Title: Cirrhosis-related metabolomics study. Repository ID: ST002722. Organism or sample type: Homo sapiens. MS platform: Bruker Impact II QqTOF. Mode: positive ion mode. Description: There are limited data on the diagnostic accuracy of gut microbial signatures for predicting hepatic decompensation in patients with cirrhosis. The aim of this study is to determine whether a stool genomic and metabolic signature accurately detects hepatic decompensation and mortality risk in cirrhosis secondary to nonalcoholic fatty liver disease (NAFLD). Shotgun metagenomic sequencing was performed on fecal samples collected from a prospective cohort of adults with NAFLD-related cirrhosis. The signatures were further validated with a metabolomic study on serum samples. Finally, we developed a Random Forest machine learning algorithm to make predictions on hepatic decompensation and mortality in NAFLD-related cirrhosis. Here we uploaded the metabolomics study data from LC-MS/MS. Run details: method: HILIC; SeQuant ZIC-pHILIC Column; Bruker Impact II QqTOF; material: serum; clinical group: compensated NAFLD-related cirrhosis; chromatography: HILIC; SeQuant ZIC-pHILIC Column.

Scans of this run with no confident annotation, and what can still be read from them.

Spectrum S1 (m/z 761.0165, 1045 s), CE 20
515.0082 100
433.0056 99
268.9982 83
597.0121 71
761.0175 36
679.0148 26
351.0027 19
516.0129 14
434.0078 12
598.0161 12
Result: Probably not a sample metabolite as such: salt cluster ion, C18H27O18Na10+. (p = 0.67)

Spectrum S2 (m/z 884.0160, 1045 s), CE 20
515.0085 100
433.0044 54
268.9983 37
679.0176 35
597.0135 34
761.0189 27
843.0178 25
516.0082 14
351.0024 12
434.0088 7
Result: Reads as multiply charged ion. Another ion of the same compound would help confirm this. (p = 0.90)

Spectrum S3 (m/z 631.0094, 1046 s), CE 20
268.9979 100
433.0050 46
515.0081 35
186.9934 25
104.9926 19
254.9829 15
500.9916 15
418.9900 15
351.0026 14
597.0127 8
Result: Reads as multiply charged ion. Another ion of the same compound would help confirm this. (p = 0.90)
